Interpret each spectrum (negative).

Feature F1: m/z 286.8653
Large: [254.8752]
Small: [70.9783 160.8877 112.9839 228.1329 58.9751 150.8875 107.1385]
Likely inorganic or metal-containing ion. A better scan would help confirm this. Eluted at 2076 s. Energy setting: 21.5.

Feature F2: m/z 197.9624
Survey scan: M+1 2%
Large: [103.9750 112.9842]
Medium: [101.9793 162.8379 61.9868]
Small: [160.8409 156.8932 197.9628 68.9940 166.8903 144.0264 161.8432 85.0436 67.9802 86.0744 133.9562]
Likely inorganic or metal-containing ion. Eluted at 2076 s. Energy setting: 21.5.

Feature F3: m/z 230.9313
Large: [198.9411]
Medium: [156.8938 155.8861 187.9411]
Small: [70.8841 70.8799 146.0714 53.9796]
Likely inorganic or metal-containing ion. Eluted at 2076 s. Energy setting: 21.5.

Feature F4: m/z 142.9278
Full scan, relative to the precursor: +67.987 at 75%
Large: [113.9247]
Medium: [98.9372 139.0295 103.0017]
Likely inorganic or metal-containing ion. Eluted at 2077 s. Energy setting: 21.5.

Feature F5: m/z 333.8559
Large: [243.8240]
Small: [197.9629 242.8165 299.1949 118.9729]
Likely inorganic or metal-containing ion. A better scan would help confirm this. Eluted at 2077 s. Energy setting: 21.5.

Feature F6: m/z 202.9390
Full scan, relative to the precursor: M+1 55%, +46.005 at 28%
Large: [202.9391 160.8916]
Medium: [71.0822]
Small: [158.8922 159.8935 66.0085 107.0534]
Likely inorganic or metal-containing ion. Eluted at 2077 s. Energy setting: 21.5.

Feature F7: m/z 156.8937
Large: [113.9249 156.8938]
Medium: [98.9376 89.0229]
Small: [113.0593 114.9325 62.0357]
Likely inorganic or metal-containing ion. The spectrum may be mixed. Eluted at 2077 s. Energy setting: 21.5.

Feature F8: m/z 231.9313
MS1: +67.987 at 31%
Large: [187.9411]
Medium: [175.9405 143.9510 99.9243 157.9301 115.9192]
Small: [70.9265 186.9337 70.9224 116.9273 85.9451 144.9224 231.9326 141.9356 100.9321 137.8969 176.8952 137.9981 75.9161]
Likely inorganic or metal-containing ion. Eluted at 2078 s. Energy setting: 21.5.

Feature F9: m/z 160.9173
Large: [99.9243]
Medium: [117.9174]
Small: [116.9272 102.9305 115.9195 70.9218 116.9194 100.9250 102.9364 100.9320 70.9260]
Likely inorganic or metal-containing ion. The spectrum may be mixed. Eluted at 2078 s. Energy setting: 21.5.

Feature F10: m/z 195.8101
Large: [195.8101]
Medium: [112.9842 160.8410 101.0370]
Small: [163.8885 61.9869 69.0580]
Likely inorganic or metal-containing ion. Eluted at 2078 s. Energy setting: 21.5.

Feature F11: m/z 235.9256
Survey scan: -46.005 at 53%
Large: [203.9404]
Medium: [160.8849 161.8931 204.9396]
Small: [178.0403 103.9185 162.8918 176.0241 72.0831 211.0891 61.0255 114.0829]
Likely inorganic or metal-containing ion. Eluted at 2078 s. Energy setting: 21.5.

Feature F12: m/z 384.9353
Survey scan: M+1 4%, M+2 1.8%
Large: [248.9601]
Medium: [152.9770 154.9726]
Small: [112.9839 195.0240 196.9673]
Likely inorganic or metal-containing ion. Eluted at 2079 s. Energy setting: 21.5.

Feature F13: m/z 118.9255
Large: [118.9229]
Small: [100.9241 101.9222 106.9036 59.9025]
Likely inorganic or metal-containing ion. The spectrum may be mixed. Eluted at 2080 s. Energy setting: 21.5.

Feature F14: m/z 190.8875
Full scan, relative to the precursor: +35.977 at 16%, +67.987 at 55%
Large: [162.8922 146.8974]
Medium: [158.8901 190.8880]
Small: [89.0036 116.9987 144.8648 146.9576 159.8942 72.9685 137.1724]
Likely inorganic or metal-containing ion. Eluted at 2080 s. Energy setting: 21.5.

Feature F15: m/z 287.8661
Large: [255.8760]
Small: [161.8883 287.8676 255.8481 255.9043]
Likely inorganic or metal-containing ion. A better scan would help confirm this. Eluted at 2081 s. Energy setting: 21.5.

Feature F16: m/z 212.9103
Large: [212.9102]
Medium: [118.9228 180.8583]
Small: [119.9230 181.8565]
Likely inorganic or metal-containing ion. Eluted at 2082 s. Energy setting: 21.5.

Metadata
Organism: Solanum lycopersicum
Instrument: Thermo Q Exactive Plus Orbitrap
Extract: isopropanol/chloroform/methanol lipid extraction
Material: roots
Strain: Moneymaker
Treatment: control (no waterlogging)
Method: C30 reversed phase, negative mode
Sample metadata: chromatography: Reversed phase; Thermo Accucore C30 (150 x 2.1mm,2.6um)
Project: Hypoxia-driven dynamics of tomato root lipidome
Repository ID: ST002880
